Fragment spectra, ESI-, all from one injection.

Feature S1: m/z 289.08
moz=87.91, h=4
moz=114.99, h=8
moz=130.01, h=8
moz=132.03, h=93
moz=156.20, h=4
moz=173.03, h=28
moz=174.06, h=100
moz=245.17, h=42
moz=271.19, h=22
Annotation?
Tentative composition C14H13N2O5-.

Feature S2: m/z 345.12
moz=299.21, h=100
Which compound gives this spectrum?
Tentative composition C15H21O9-.

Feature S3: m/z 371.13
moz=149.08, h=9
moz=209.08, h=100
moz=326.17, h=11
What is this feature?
Ion C17H23O9-, likely [M-H]- of C17H24O9; structure open.

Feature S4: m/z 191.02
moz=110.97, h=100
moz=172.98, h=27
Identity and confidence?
Reads as inorganic or metal-containing ion.

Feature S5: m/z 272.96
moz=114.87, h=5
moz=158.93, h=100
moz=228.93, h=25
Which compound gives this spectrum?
Reads as inorganic or metal-containing ion.

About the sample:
Instrument: LTQ-FT
